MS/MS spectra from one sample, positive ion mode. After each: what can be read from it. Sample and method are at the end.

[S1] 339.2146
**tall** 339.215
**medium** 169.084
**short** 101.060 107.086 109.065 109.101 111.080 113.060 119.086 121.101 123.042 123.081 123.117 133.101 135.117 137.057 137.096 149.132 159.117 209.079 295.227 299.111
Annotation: Tentative composition C17H32NaO5+. This ion alone may not settle the call. Eluted at 435 s.
Assigned peaks: 101.060 C5H9O2+ | 107.086 C8H11+ | 109.065 C7H9O+ | 109.101 C8H13+ | 111.080 C7H11O+ | 113.060 C6H9O2+ | 119.086 C9H11+ | 121.101 C9H13+ | 123.042 C5H8NaO2+ | 123.081 C8H11O+ | 123.117 C9H15+ | 133.101 C10H13+ | 135.117 C10H15+ | 137.057 C6H10NaO2+ | 137.096 C9H13O+ | 149.132 C11H17+ | 159.117 C12H15+ | 169.084 C7H14NaO3+ | 209.079 C9H14NaO4+ | 339.215 precursor

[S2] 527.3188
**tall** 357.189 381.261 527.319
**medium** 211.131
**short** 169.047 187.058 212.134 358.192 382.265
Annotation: [M+Na]+ of C26H48O9; probably Rha-C10-C10, CCCCCCCC(CC(=O)O)OC(=O)CC(CCCCCCC)OC1OC(C)C(O)C(O)C1O or a near isomer. Likely class: Fatty Acyls. Eluted at 462 s.
Ranked candidates for C26H48O9 [M+Na]+: 81% Rha-C10-C10, CCCCCCCC(CC(=O)O)OC(=O)CC(CCCCCCC)OC1OC(C)C(O)C(O)C1O | 19% none of these
Assigned peaks: 169.047 C6H10NaO4+ | 211.131 C10H20NaO3+ | 357.189 C16H30NaO7+ | 381.261 C20H38NaO5+ | 527.319 precursor

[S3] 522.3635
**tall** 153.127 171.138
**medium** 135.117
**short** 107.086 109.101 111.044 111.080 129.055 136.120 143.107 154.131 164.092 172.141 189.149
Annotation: [M+NH4]+ of C26H48O9; probably Rha-C10-C10, CCCCCCCC(CC(=O)O)OC(=O)CC(CCCCCCC)OC1OC(C)C(O)C(O)C1O or a near isomer. Likely class: Fatty Acyls. Eluted at 462 s.
Ranked candidates for C26H48O9 [M+NH4]+: 75% Rha-C10-C10, CCCCCCCC(CC(=O)O)OC(=O)CC(CCCCCCC)OC1OC(C)C(O)C(O)C1O | 25% none of these
Assigned peaks: 135.117 C10H15+ | 153.127 C10H17O+ | 171.138 C10H19O2+ | 189.149 C10H21O3+

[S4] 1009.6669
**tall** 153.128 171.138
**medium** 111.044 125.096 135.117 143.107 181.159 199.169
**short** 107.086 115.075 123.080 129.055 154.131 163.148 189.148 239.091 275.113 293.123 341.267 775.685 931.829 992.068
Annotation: [2M+H]+ of C26H48O9; probably Rha-C10-C10, CCCCCCCC(CC(=O)O)OC(=O)CC(CCCCCCC)OC1OC(C)C(O)C(O)C1O or a near isomer. Likely class: Fatty Acyls. This ion alone may not settle the call. Eluted at 463 s.
Assigned peaks: 111.044 C6H7O2+ | 125.096 C8H13O+ | 129.055 C6H9O3+ | 135.117 C10H15+ | 143.107 C8H15O2+ | 153.128 C10H17O+ | 163.148 C12H19+ | 171.138 C10H19O2+ | 181.159 C12H21O+ | 189.148 C10H21O3+ | 199.169 C12H23O2+ | 293.123 C12H21O8+

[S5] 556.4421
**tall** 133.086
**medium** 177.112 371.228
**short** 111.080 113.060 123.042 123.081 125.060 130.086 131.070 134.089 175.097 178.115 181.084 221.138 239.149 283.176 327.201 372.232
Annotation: Tentatively Octaethylene glycol monododecyl ether, CCCCCCCCCCCCOCCOCCOCCOCCOCCOCCOCCOCCO or a related isomer (C28H58O9, [M+NH4]+). Likely class: Organooxygen compounds. Eluted at 467 s.
Ranked candidates for C28H58O9 [M+NH4]+: 68% Octaethylene glycol monododecyl ether, CCCCCCCCCCCCOCCOCCOCCOCCOCCOCCOCCOCCO | 32% none of these
Assigned peaks: 133.086 C6H13O3+ | 177.112 C8H17O4+ | 221.138 C10H21O5+ | 371.228 C16H35O9+

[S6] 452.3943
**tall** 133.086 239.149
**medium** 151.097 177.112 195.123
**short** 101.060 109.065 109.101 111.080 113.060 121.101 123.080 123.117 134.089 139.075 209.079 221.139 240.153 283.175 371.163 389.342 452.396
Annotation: Ion C24H54NO6+, likely [M+NH4]+ of C24H50O6; structure open. Likely class: Organooxygen compounds. Eluted at 469 s.
Ranked candidates for C24H50O6 [M+NH4]+: 30% CCCCCCCCCCCCCCOCCOCCOCCOCCOCCO | 5% CCCCCCCCCCCCC(C)OCCOCCOCCOCCOCCO (in silico) | 65% none of these
Assigned peaks: 123.080 C8H11O+ | 151.097 C6H15O4+ | 195.123 C8H19O5+ | 239.149 C10H23O6+ | 452.396 precursor

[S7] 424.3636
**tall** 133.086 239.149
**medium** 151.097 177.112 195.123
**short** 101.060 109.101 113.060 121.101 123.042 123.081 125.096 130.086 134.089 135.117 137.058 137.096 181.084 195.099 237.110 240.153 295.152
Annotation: [M+NH4]+ of C22H46O6; probably Laureth-5, CCCCCCCCCCCCOCCOCCOCCOCCOCCO or a near isomer. Likely class: Organooxygen compounds. Eluted at 470 s.
Ranked candidates for C22H46O6 [M+NH4]+: 44% Laureth-5, CCCCCCCCCCCCOCCOCCOCCOCCOCCO | 17% CCCCCCCCCCC(C)OCCOCCOCCOCCOCCO | 4% CCCCCCCCCC(CC)OCCOCCOCCOCCOCCO | 3% CCCCCCCC(CCCC)OCCOCCOCCOCCOCCO | 32% none of these
Assigned peaks: 151.097 C6H15O4+ | 195.123 C8H19O5+ | 239.149 C10H23O6+

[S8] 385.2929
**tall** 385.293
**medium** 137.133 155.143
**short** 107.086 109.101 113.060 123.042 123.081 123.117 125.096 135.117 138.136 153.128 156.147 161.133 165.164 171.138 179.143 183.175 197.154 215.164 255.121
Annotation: Tentatively 3,6,9,12-Tetraoxatetracosan-1-ol, CCCCCCCCCCCCOCCOCCOCCOCCO or a related isomer (C20H42O5, [M+Na]+). This ion alone may not settle the call. Eluted at 471 s.
Assigned peaks: 107.086 C8H11+ | 109.101 C8H13+ | 123.081 C8H11O+ | 135.117 C10H15+ | 137.133 C10H17+ | 153.128 C10H17O+ | 155.143 C10H19O+ | 161.133 C12H17+ | 165.164 C12H21+ | 171.138 C10H19O2+ | 179.143 C12H19O+ | 183.175 C12H23O+ | 197.154 C12H21O2+ | 215.164 C12H23O3+ | 385.293 precursor

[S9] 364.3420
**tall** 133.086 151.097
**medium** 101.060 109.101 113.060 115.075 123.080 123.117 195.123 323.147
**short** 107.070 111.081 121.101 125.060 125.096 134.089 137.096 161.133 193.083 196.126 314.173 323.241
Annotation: Tentative composition C20H46NO4+. The call may need more than this one scan. Eluted at 471 s.
Ranked candidates for C20H42O4 [M+NH4]+: 35% 1-[2-[2-(2-methoxyethoxy)ethoxy]ethoxy]tridecane, CCCCCCCCCCCCCOCCOCCOCCOC | 65% none of these
Assigned peaks: 101.060 C5H9O2+ | 107.070 C4H11O3+ | 109.101 C8H13+ | 111.081 C7H11O+ | 113.060 C6H9O2+ | 115.075 C6H11O2+ | 121.101 C9H13+ | 123.080 C8H11O+ | 123.117 C9H15+ | 125.096 C8H13O+ | 137.096 C9H13O+ | 151.097 C6H15O4+ | 161.133 C12H17+

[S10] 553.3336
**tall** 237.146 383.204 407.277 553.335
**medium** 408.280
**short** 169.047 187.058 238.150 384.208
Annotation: Ion C28H50NaO9+, likely [M+Na]+ of C28H50O9; structure open. Likely class: Fatty Acyls. Eluted at 478 s.
Ranked candidates for C28H50O9 [M+Na]+: 30% CCCCCCC=CCC(CC(=O)OC(CCCCCCC)CC(=O)O)OC1OC(C)C(O)C(O)C1O | 6% CCCCC=CCC(CC(=O)OC(CCCCCCCCC)CC(=O)O)OC1OC(C)C(O)C(O)C1O | 64% none of these
Assigned peaks: 169.047 C6H10NaO4+ | 237.146 C12H22NaO3+ | 383.204 C18H32NaO7+ | 407.277 C22H40NaO5+ | 553.335 precursor

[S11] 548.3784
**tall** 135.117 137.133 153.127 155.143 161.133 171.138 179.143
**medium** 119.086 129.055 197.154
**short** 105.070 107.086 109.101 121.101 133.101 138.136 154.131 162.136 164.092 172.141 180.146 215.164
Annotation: Ion C28H54NO9+, likely [M+NH4]+ of C28H50O9; structure open. Likely class: Fatty Acyls. Eluted at 479 s.
Ranked candidates for C28H50O9 [M+NH4]+: 29% CCCCCCC=CCC(CC(=O)OC(CCCCCCC)CC(=O)O)OC1OC(C)C(O)C(O)C1O | 4% CCCCCCC=CCC(CC(=O)O)OC(=O)CC(CCCCCCC)OC1OC(C)C(O)C(O)C1O (in silico) | 67% none of these
Assigned peaks: 105.070 C8H9+ | 107.086 C8H11+ | 119.086 C9H11+ | 121.101 C9H13+ | 129.055 C6H9O3+ | 133.101 C10H13+ | 135.117 C10H15+ | 137.133 C10H17+ | 153.127 C10H17O+ | 155.143 C10H19O+ | 161.133 C12H17+ | 171.138 C10H19O2+ | 179.143 C12H19O+ | 197.154 C12H21O2+ | 215.164 C12H23O3+

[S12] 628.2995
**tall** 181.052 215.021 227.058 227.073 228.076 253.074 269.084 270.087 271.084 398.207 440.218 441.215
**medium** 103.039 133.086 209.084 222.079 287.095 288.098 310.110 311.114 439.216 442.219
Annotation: By mass alone: 133.086 C6H13O3+, 103.039 C4H7O3+. Commonly read as 133.086 (polyethylene glycol unit), though other structures fit. Eluted at 479 s.

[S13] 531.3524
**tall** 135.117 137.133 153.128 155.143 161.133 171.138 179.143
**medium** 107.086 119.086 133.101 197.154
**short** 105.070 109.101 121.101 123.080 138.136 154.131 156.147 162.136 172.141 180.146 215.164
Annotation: Ion C28H51O9+, likely [M+H]+ of C28H50O9; structure open. Likely class: Fatty Acyls. Eluted at 480 s.
Ranked candidates for C28H50O9 [M+H]+: 30% CCCCCCC=CCC(CC(=O)OC(CCCCCCC)CC(=O)O)OC1OC(C)C(O)C(O)C1O | 5% CCCCCCC=CCC(CC(=O)O)OC(=O)CC(CCCCCCC)OC1OC(C)C(O)C(O)C1O (in silico) | 65% none of these
Assigned peaks: 105.070 C8H9+ | 107.086 C8H11+ | 109.101 C8H13+ | 119.086 C9H11+ | 121.101 C9H13+ | 133.101 C10H13+ | 135.117 C10H15+ | 137.133 C10H17+ | 153.128 C10H17O+ | 155.143 C10H19O+ | 161.133 C12H17+ | 171.138 C10H19O2+ | 179.143 C12H19O+ | 197.154 C12H21O2+

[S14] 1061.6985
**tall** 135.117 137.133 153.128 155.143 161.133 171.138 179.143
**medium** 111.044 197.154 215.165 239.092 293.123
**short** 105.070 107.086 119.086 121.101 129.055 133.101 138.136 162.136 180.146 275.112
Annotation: Tentatively CCCCC=CCC(CC(=O)OC(CCCCCCCCC)CC(=O)O)OC1OC(C)C(O)C(O)C1O or a related isomer (C28H50O9, [2M+H]+). Likely class: Fatty Acyls. This ion alone may not settle the call. Eluted at 480 s.
Assigned peaks: 105.070 C8H9+ | 107.086 C8H11+ | 111.044 C6H7O2+ | 119.086 C9H11+ | 121.101 C9H13+ | 129.055 C6H9O3+ | 133.101 C10H13+ | 135.117 C10H15+ | 137.133 C10H17+ | 153.128 C10H17O+ | 155.143 C10H19O+ | 161.133 C12H17+ | 171.138 C10H19O2+ | 179.143 C12H19O+ | 197.154 C12H21O2+ | 215.165 C12H23O3+ | 239.092 C12H15O5+ | 275.112 C12H19O7+ | 293.123 C12H21O8+

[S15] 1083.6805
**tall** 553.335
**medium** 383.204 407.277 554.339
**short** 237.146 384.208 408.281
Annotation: The ion is C56H100NaO18+. This ion alone may not settle the call. Much of the strong signal is not assigned to this ion. Eluted at 480 s.

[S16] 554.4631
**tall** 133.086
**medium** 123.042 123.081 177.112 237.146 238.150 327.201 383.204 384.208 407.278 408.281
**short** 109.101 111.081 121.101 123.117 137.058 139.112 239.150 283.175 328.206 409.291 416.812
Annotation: Tentative composition C29H64NO8+. Eluted at 483 s.
Assigned peaks: 109.101 C8H13+ | 111.081 C7H11O+ | 121.101 C9H13+ | 123.081 C8H11O+ | 123.117 C9H15+ | 139.112 C9H15O+ | 327.201 C14H31O8+

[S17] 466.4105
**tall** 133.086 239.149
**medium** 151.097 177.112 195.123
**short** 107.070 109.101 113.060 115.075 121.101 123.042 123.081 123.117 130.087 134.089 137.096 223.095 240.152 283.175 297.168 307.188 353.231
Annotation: Tentative composition C25H56NO6+. Eluted at 485 s.
Ranked candidates for C25H52O6 [M+NH4]+: 22% CCCCCCCCCCCCCCCOCCOCCOCCOCCOCCO | 3% CCCCCCCCCCCCCC(C)OCCOCCOCCOCCOCCO (in silico) | 75% none of these
Assigned peaks: 151.097 C6H15O4+ | 195.123 C8H19O5+ | 239.149 C10H23O6+

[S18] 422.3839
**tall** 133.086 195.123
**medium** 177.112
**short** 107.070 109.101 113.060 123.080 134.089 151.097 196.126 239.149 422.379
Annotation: Ion C23H52NO5+, likely [M+NH4]+ of C23H48O5; structure open. Likely class: Organooxygen compounds. Eluted at 485 s.
Ranked candidates for C23H48O5 [M+NH4]+: 48% 2-[2-[2-(2-pentadecoxyethoxy)ethoxy]ethoxy]ethanol, CCCCCCCCCCCCCCCOCCOCCOCCOCCO | 52% none of these
Assigned peaks: 151.097 C6H15O4+ | 195.123 C8H19O5+

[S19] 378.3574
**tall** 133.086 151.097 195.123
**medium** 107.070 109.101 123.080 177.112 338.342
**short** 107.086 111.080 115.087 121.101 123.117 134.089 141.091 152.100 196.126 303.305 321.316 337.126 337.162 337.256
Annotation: Tentatively 2-[2-(2-pentadecoxyethoxy)ethoxy]ethanol, CCCCCCCCCCCCCCCOCCOCCOCCO or a related isomer (C21H44O4, [M+NH4]+). Eluted at 486 s.
Ranked candidates for C21H44O4 [M+NH4]+: 54% 2-[2-(2-pentadecoxyethoxy)ethoxy]ethanol, CCCCCCCCCCCCCCCOCCOCCOCCO | 46% none of these
Assigned peaks: 107.070 C4H11O3+ | 107.086 C8H11+ | 109.101 C8H13+ | 111.080 C7H11O+ | 121.101 C9H13+ | 123.080 C8H11O+ | 123.117 C9H15+ | 141.091 C8H13O2+ | 151.097 C6H15O4+

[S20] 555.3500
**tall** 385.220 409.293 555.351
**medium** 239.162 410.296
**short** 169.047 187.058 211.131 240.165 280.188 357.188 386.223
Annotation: Tentatively CCCCCCCCCC(CC(=O)OC(CCCCCCC)CC(=O)O)OC1OC(C)C(O)C(O)C1O or a related isomer (C28H52O9, [M+Na]+). Likely class: Fatty Acyls. Eluted at 486 s.
Ranked candidates for C28H52O9 [M+Na]+: 34% CCCCCCCCCC(CC(=O)OC(CCCCCCC)CC(=O)O)OC1OC(C)C(O)C(O)C1O | 8% CCCCCCCCCC(CC(=O)O)OC(=O)CC(CCCCCCC)OC1OC(C)C(O)C(O)C1O | 58% none of these
Assigned peaks: 169.047 C6H10NaO4+ | 239.162 C12H24NaO3+ | 385.220 C18H34NaO7+ | 409.293 C22H42NaO5+ | 555.351 precursor

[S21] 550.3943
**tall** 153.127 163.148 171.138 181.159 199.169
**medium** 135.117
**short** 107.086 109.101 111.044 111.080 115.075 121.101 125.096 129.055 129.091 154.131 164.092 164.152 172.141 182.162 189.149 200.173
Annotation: Ion C28H56NO9+, likely [M+NH4]+ of C28H52O9; structure open. Likely class: Fatty Acyls. Eluted at 486 s.
Ranked candidates for C28H52O9 [M+NH4]+: 30% CCCCCCCCCC(CC(=O)O)OC(=O)CC(CCCCCCC)OC1OC(C)C(O)C(O)C1O | 24% CCCCCCCCCC(CC(=O)OC(CCCCCCC)CC(=O)O)OC1OC(C)C(O)C(O)C1O | 46% none of these
Assigned peaks: 107.086 C8H11+ | 129.055 C6H9O3+ | 135.117 C10H15+ | 153.127 C10H17O+ | 163.148 C12H19+ | 171.138 C10H19O2+ | 181.159 C12H21O+ | 199.169 C12H23O2+

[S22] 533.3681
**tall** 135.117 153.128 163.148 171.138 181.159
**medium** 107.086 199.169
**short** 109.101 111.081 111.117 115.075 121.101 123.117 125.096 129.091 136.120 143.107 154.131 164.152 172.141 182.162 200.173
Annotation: Tentatively CCCCCCCCCC(CC(=O)OC(CCCCCCC)CC(=O)O)OC1OC(C)C(O)C(O)C1O or a related isomer (C28H52O9, [M+H]+). Likely class: Fatty Acyls. Eluted at 487 s.
Ranked candidates for C28H52O9 [M+H]+: 26% CCCCCCCCCC(CC(=O)OC(CCCCCCC)CC(=O)O)OC1OC(C)C(O)C(O)C1O | 18% CCCCCCCCCC(CC(=O)O)OC(=O)CC(CCCCCCC)OC1OC(C)C(O)C(O)C1O | 56% none of these
Assigned peaks: 107.086 C8H11+ | 109.101 C8H13+ | 111.081 C7H11O+ | 135.117 C10H15+ | 153.128 C10H17O+ | 163.148 C12H19+ | 171.138 C10H19O2+ | 181.159 C12H21O+ | 199.169 C12H23O2+

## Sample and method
Sample origin: Pseudomonas sp. OV184
Acquired on: Q Exactive
This injection: extract: methanol-water (1:1); medium: R2A; strain: Pseudomonas sp. OV184; method: C18 reverse phase, positive mode, Q Exactive; material: culture supernatant
Project: Populus trees 153 microbial isolates
Tags: Populus tree, Plant-microbiome
